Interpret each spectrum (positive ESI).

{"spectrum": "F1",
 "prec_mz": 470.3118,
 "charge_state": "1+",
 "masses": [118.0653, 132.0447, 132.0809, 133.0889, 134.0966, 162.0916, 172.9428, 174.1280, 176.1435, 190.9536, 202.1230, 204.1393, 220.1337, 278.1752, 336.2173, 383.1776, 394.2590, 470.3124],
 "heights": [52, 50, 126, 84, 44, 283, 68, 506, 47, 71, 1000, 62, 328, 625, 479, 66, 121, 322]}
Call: Tentative formulas, best first: C25H44NO7+, score 0.58. If C25H44NO7+: assigned ions: 394.2590 C22H36NO5+, 336.2173 C19H30NO4+, 278.1752 C16H24NO3+, 220.1337 C13H18NO2+, 204.1393 C13H18NO+, 202.1230 C13H16NO+, 176.1435 C12H18N+, 174.1280 C12H16N+, 162.0916 C10H12NO+. tR 539 s.

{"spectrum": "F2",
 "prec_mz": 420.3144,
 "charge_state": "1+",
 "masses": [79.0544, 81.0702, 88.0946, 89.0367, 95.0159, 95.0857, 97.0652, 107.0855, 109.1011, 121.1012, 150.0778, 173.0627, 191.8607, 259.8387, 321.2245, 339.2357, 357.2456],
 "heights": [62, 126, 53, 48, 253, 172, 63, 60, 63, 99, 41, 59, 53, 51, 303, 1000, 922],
 "annotation": ["C6H7+", "C6H9+", "", "", "C2H7O2S+", "C7H11+", "C6H9O+", "C8H11+", "C8H13+", "C9H13+", "", "C8H13O2S+", "", "", "C20H33OS+ (C2H13NO3 lost)", "C20H35O2S+ (C2H11NO2 lost)", "C20H37O3S+ (C2H9NO lost)"]}
Call: Best ion formula, uncertain: C22H46NO4S+. Estimated probability 0.65. tR 541 s.

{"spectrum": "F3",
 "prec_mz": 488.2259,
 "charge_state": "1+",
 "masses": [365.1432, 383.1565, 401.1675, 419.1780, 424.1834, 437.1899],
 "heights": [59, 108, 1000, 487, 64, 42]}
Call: Tentative formulas, best first: C19H39NO11P+, score 0.12. tR 553 s.

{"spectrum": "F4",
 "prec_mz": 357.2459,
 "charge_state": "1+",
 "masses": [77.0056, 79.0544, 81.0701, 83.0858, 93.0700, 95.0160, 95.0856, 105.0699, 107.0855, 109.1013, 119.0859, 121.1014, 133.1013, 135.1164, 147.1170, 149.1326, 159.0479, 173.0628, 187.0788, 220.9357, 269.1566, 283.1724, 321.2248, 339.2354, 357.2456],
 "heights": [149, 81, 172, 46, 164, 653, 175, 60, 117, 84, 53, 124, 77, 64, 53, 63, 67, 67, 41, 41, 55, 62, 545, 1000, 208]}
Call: Tentative formulas, best first: C20H37O3S+, score 0.75. If C20H37O3S+: peaks explained: 339.2354 C20H35O2S+, 321.2248 C20H33OS+, 283.1724 C16H27O2S+, 269.1566 C15H25O2S+, 187.0788 C9H15O2S+, 173.0628 C8H13O2S+, 159.0479 C7H11O2S+, 149.1326 C11H17+, 147.1170 C11H15+, 135.1164 C10H15+, 133.1013 C10H13+, 121.1014 C9H13+, 119.0859 C9H11+, 109.1013 C8H13+, 107.0855 C8H11+, 105.0699 C8H9+, 95.0856 C7H11+, 95.0160 C2H7O2S+, 93.0700 C7H9+, 83.0858 C6H11+, 81.0701 C6H9+, 79.0544 C6H7+, 77.0056 C2H5OS+. Neutral losses: H2O to 339.2354, 2 H2O to 321.2248. tR 556 s.

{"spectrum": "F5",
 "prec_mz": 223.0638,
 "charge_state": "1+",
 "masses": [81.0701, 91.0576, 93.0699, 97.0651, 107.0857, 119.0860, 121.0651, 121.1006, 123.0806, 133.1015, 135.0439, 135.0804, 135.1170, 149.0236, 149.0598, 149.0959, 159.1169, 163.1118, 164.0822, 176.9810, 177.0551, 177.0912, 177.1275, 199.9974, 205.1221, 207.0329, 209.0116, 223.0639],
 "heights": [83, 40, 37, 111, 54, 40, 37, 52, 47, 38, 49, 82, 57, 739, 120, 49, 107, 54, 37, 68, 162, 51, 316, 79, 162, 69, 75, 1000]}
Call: Low-mass fragments fit 121.0651 C8H9O+, 119.0860 C9H11+, 107.0857 C8H11+, 97.0651 C6H9O+, 81.0701 C6H9+. tR 562 s.

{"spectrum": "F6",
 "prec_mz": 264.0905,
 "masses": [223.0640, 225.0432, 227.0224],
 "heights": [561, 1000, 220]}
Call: Likely siloxane background ion. Estimated probability 0.95. tR 568 s.

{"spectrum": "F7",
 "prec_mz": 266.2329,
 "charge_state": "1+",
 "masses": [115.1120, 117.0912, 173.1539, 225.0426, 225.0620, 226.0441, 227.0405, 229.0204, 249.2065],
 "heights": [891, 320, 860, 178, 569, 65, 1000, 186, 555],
 "annotation": ["C7H15O+", "C6H13O2+", "C10H21O2+ (C3H11NO2 lost)", "", "", "", "", "", "C13H29O4+ (NH3 lost)"]}
Call: Likely formula C13H28O4 ([M+NH4]+, ion C13H32NO4+). Likely class: Organooxygen compounds. Estimated probability 0.97. tR 569 s.
Chance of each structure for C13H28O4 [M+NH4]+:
  Tri(propylene glycol) butyl ether, CCCCOCC(C)OCC(C)OCC(C)O: 0.07
  3-[3-(3-butoxypropoxy)propoxy]propan-1-ol, CCCCOCCCOCCCOCCCO: 0.05
  other: 0.88

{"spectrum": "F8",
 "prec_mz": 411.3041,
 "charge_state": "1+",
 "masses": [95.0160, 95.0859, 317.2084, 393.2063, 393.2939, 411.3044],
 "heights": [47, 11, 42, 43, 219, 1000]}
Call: Tentative formulas, best first: C23H43N2O2S+, score 0.20. Neutral losses: H2O to 393.2939. Low-mass fragments fit 95.0859 C7H11+. tR 570 s.

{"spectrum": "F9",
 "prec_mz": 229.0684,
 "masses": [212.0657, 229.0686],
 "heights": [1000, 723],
 "annotation": ["C14H12S+•", "C14H13OS+ precursor"]}
Call: Likely formula C14H12OS ([M+H]+, ion C14H13OS+). Estimated probability 0.78. tR 577 s.
Chance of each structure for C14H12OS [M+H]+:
  2,8-dimethyldibenzothiophene 5-oxide, Cc1ccc2c(c1)-c1cc(C)ccc1S2=O: 0.17
  2-methyl-9H-thioxanthene 10-oxide, Cc1ccc2c(c1)Cc1ccccc1S2=O: 0.05
  2-methylsulfinyl-9H-fluorene, CS(=O)c1ccc2c(c1)Cc1ccccc1-2: 0.03
  3,7-dimethyldibenzothiophene 5-oxide, Cc1ccc2c(c1)S(=O)c1cc(C)ccc1-2: 0.03
  other: 0.72

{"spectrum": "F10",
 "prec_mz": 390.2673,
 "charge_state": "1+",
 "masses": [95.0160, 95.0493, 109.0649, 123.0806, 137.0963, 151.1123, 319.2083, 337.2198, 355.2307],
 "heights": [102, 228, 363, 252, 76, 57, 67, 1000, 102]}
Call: Tentative formulas, best first: C20H40NO4S+, score 0.84. The first would be C20H39NO4S as [M+H]+. If C20H40NO4S+: main product ions: 355.2307 C20H35O3S+, 337.2198 C20H33O2S+, 319.2083 C20H31OS+, 151.1123 C10H15O+, 137.0963 C9H13O+, 123.0806 C8H11O+, 109.0649 C7H9O+, 95.0493 C6H7O+, 95.0160 C2H7O2S+. Neutral losses: H2O + NH3 to 355.2307. tR 586 s.

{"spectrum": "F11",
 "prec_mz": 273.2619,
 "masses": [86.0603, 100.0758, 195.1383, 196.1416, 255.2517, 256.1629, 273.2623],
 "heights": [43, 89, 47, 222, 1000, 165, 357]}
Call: Best ion formula, uncertain: C16H34NO2+. The selected precursor is its M+1 isotope peak. tR 588 s.

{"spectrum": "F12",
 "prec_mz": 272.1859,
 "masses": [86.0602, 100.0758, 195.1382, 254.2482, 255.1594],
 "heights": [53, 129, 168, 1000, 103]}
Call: The ion is C14H26NO4+. Another ion of the same compound would help confirm this. Some main peaks are unassigned, so the spectrum may be mixed. tR 589 s.

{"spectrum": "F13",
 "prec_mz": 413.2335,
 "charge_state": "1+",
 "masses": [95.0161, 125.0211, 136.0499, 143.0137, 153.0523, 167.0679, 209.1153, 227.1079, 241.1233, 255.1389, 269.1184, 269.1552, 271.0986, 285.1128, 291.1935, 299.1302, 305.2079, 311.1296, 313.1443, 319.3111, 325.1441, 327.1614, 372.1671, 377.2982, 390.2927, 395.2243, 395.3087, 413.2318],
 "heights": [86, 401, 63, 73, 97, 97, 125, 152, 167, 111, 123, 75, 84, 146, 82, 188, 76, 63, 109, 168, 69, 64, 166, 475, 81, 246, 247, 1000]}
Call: The ion is C25H33O5+. A better scan would help confirm this. tR 598 s.

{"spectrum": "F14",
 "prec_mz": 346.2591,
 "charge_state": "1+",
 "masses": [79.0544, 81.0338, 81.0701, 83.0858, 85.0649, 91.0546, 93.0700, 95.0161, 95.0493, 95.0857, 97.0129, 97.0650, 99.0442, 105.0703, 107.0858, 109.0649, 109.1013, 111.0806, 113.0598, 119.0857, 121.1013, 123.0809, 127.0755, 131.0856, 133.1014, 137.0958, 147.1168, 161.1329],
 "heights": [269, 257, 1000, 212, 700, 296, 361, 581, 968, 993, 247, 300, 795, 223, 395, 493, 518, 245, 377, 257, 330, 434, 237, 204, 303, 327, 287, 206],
 "annotation": ["C6H7+", "C5H5O+", "C6H9+", "C6H11+", "C5H9O+", "C7H7+", "C7H9+", "", "C6H7O+", "C7H11+", "CH5O5+", "C6H9O+", "C5H7O2+", "C8H9+", "C8H11+", "C7H9O+", "C8H13+", "C7H11O+", "C6H9O2+", "C9H11+", "C9H13+", "C8H11O+", "C7H11O2+", "C10H11+", "C10H13+", "C9H13O+", "C11H15+", "C12H17+"]}
Call: Likely formula C18H32O5 ([M+NH4]+, ion C18H36NO5+). Estimated probability 0.86. tR 598 s.

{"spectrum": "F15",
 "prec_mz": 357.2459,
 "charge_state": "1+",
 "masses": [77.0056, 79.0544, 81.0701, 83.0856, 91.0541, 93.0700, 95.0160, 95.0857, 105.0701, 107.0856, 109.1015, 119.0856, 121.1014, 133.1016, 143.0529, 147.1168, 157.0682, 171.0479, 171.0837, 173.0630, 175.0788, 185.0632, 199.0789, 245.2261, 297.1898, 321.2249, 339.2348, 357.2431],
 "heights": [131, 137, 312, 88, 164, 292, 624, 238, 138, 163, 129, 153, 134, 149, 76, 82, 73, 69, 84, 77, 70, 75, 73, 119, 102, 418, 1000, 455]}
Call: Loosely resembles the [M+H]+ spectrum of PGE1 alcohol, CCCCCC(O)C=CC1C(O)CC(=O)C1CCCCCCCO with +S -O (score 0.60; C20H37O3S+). Tentative formulas, best first: C20H37O3S+, score 0.74. If C20H37O3S+: fragments: 339.2348 C20H35O2S+, 321.2249 C20H33OS+, 297.1898 C17H29O2S+, 245.2261 C18H29+, 199.0789 C10H15O2S+, 185.0632 C9H13O2S+, 175.0788 C8H15O2S+, 173.0630 C8H13O2S+, 171.0837 C9H15OS+, 171.0479 C8H11O2S+, 157.0682 C8H13OS+, 147.1168 C11H15+, 143.0529 C7H11OS+, 133.1016 C10H13+, 121.1014 C9H13+, 119.0856 C9H11+, 109.1015 C8H13+, 107.0856 C8H11+, 105.0701 C8H9+, 95.0857 C7H11+, 95.0160 C2H7O2S+, 93.0700 C7H9+, 91.0541 C7H7+, 83.0856 C6H11+, 81.0701 C6H9+, 79.0544 C6H7+, 77.0056 C2H5OS+. Neutral losses: H2O to 339.2348, 2 H2O to 321.2249. tR 601 s.

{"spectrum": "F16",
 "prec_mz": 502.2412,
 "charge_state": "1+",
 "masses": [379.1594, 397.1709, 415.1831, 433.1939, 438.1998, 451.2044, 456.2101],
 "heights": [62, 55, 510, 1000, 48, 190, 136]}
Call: Best ion formula, uncertain: C22H41KNO9+. Another ion of the same compound would help confirm this. Some main peaks are unassigned, so the spectrum may be mixed. tR 603 s.

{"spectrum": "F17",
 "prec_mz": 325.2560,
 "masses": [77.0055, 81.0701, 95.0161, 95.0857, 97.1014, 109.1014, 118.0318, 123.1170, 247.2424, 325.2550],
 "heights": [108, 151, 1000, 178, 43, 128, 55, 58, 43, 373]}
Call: Low-mass fragments fit 123.1170 C9H15+, 109.1014 C8H13+, 95.0857 C7H11+, 81.0701 C6H9+. tR 613 s.

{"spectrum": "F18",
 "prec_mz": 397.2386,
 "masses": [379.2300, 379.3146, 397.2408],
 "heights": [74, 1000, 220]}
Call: The ion is C25H33O4+. A better scan would help confirm this. Some main peaks are unassigned, so the spectrum may be mixed. tR 623 s.

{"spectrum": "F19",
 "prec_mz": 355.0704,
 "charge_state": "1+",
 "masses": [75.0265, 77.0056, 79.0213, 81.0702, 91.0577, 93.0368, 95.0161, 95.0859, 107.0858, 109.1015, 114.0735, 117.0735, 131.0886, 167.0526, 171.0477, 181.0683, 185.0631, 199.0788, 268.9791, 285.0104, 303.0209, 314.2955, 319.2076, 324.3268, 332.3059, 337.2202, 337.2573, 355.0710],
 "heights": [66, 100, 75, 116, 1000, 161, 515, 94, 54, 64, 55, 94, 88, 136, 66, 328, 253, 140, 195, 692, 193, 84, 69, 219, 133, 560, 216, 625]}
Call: Likely siloxane background ion. A better scan would help confirm this. Estimated probability 0.93. tR 626 s.

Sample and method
Instrument: Q Exactive
Method: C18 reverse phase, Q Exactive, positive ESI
Run type: blank
Dataset: Lab ETNP 2017 and 2018
Keywords: DOM, marine metabolomes
